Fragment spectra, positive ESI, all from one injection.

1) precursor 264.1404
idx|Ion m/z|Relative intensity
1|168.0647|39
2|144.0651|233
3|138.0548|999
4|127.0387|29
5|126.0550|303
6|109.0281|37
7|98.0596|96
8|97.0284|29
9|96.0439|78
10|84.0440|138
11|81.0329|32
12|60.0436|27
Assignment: Low-mass fragments fit 84.0440 C4H6NO+. Formula: undetermined. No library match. tR 1.5 min.

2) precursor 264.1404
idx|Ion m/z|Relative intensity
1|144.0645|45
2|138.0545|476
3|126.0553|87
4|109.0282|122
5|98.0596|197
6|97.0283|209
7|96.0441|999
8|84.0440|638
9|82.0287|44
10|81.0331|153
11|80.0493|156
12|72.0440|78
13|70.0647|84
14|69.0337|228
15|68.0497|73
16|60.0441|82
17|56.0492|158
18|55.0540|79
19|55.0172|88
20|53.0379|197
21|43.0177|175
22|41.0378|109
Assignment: Low-mass fragments fit 84.0440 C4H6NO+, 80.0493 C5H6N+, 72.0440 C3H6NO+, 70.0647 C4H8N+, 69.0337 C4H5O+, 68.0497 C4H6N+, 60.0441 C2H6NO+, 56.0492 C3H6N+, 55.0540 C4H7+, 55.0172 C3H3O+, 53.0379 C4H5+, 43.0177 C2H3O+, 41.0378 C3H5+. Ranked ion formulas (unconfirmed): C15H19FNO2+ (score 0.13, explains 100%). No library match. tR 1.5 min.

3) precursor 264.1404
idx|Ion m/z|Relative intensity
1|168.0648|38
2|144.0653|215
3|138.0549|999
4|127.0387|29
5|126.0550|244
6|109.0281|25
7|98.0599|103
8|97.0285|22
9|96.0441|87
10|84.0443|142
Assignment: Low-mass fragments fit 84.0443 C4H6NO+. Formula: undetermined. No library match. tR 1.6 min.

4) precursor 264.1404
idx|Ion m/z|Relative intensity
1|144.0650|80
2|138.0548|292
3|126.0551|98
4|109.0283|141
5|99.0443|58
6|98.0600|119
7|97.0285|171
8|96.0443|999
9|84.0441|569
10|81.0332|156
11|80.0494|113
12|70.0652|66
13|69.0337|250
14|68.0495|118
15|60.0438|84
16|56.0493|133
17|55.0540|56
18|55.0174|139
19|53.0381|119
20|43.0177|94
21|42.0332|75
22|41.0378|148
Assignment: Low-mass fragments fit 84.0441 C4H6NO+, 80.0494 C5H6N+, 70.0652 C4H8N+, 68.0495 C4H6N+, 60.0438 C2H6NO+, 56.0493 C3H6N+, 55.0540 C4H7+, 55.0174 C3H3O+, 53.0381 C4H5+, 43.0177 C2H3O+, 42.0332 C2H4N+, 41.0378 C3H5+. Ranked ion formulas (unconfirmed): C15H22NOS+ (score 0.14, explains 76%); C15H19FNO2+ (score 0.13, explains 97%). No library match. tR 1.6 min.

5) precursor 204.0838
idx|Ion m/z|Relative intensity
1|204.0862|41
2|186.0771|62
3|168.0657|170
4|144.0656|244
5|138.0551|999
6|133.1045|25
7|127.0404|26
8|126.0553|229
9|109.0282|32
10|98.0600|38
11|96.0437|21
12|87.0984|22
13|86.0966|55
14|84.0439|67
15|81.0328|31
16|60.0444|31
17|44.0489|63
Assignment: Low-mass fragments fit 44.0489 C2H6N+. Formula: undetermined. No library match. tR 1.6 min.

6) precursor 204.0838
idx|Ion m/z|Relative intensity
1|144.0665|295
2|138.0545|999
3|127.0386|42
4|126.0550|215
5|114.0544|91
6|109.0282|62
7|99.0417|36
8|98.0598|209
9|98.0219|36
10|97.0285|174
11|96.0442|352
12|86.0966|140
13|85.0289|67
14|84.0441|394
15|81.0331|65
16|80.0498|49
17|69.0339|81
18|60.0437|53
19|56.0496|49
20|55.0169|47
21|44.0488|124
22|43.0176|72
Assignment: Low-mass fragments fit 60.0437 C2H6NO+, 44.0488 C2H6N+. Formula: undetermined. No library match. tR 1.6 min.

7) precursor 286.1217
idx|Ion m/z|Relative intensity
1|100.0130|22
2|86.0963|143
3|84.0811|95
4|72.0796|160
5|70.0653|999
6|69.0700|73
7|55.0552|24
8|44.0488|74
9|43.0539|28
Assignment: Ranked ion formulas (unconfirmed): C12H20N3O3S+ (score 0.55, explains 97%). If right, neutral C12H19N3O3S, [M+H]+. Under C12H20N3O3S+: peaks explained: 86.0963 C5H12N+, 84.0811 C5H10N+, 72.0796 C4H10N+, 70.0653 C4H8N+, 69.0700 C5H9+, 44.0488 C2H6N+. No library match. tR 1.6 min.

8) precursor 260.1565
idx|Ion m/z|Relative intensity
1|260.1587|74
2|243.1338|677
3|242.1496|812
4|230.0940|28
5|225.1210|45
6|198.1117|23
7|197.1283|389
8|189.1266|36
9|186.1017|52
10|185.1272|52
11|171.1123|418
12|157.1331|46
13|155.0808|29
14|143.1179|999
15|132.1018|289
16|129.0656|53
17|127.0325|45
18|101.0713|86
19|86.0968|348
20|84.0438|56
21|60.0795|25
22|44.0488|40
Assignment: Low-mass fragments fit 86.0968 C5H12N+. Formula: undetermined. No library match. tR 1.6 min.

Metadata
Species: Penicillium atrosanguineum
MS platform: 6545 Q-TOF LC/MS
Preparation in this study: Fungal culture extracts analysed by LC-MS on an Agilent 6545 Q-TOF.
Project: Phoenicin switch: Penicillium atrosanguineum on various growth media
